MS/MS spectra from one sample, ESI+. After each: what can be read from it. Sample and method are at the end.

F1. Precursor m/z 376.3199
(376.319 1.00) = precursor|(284.291 0.01)|(284.257 0.14) = C17H34NO2+ (C7H8 lost)|(91.054 0.06) = C7H7+
-> C24H42NO2+; most likely C24H42NO2 as [M]+. No structure assigned. Class: Benzene and substituted derivatives. Elutes at 508 s.
Structure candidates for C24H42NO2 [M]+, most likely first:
  15% C[N+](C)(CCCCCCCCCCCCCCC(=O)O)Cc1ccccc1 (in silico)
  85% other

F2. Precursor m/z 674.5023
(594.393 0.08)|(592.380 1.00)|(558.455 0.09)|(550.880 0.03)|(540.445 0.03)|(410.133 0.03)|(337.137 0.03)|(292.985 0.03)|(233.174 0.04) = C12H25O4+|(224.200 0.05) = C14H26NO+|(175.132 0.20) = C9H19O3+|(143.089 0.03)|(123.051 0.03)|(117.090 0.84) = C6H13O2+|(115.075 0.06) = C6H11O2+|(108.888 0.05)|(59.049 0.41) = C3H7O+|(57.033 0.03)
-> Tentative composition C33H72NO12+. Class: Organooxygen compounds. Elutes at 510 s.

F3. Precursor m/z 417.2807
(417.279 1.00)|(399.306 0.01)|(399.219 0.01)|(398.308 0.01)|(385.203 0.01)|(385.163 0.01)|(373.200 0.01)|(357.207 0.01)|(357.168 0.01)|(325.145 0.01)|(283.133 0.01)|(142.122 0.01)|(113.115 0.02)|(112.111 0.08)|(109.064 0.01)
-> Tentative composition C20H42NaO7+. Another ion of the same compound would help confirm this. Elutes at 515 s.

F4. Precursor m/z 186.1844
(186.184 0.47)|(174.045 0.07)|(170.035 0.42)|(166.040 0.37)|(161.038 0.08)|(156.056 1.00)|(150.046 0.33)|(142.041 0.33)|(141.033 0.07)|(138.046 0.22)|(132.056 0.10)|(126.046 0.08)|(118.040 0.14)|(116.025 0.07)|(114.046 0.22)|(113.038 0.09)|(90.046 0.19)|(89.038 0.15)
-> Unassigned. Elutes at 522 s.

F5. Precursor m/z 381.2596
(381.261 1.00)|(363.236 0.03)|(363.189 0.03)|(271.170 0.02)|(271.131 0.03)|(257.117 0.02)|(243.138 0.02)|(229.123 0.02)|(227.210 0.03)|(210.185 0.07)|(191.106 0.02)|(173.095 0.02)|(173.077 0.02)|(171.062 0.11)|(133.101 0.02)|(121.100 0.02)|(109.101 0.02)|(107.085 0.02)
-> Low-mass fragments fit 133.101 C10H13+, 121.100 C9H13+, 109.101 C8H13+, 107.085 C8H11+. Elutes at 522 s.

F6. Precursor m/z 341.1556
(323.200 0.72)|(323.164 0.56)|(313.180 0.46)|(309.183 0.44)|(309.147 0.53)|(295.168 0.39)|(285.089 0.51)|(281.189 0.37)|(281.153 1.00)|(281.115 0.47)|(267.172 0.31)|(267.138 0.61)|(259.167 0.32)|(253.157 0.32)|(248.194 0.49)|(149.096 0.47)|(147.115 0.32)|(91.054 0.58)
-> The ion is C15H26NaO7+. A better scan would help confirm this. Elutes at 526 s.

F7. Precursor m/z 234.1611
(234.161 1.00) = precursor|(198.185 0.20) = C12H24NO+ (HCl lost)|(181.158 0.14)|(163.148 0.25)|(142.122 0.03) = C8H16NO+ (C4H9Cl lost)|(128.107 0.04) = C7H14NO+|(125.096 0.04) = C8H13O+|(123.116 0.02) = C9H15+|(121.101 0.04) = C9H13+|(114.091 0.07) = C6H12NO+|(111.080 0.04) = C7H11O+|(107.085 0.04) = C8H11+|(100.075 0.05) = C5H10NO+|(97.101 0.09) = C7H13+|(97.064 0.03) = C6H9O+|(95.085 0.03) = C7H11+|(83.085 0.10) = C6H11+|(81.069 0.04) = C6H9+
-> Tentative composition C12H25ClNO+. Elutes at 528 s.

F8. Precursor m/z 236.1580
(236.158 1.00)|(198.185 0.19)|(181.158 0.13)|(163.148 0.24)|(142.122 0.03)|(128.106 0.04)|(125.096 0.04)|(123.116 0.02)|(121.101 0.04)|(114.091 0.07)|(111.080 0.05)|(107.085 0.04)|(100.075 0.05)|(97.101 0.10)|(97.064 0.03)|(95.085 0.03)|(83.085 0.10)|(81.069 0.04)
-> Tentative composition C12H25ClNO+. What was isolated is the M+2 isotope of that ion. Elutes at 528 s.

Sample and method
MS platform: Q Exactive
This injection: run type: standard
Project: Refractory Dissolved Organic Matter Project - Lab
Tags: dissolved organic matter
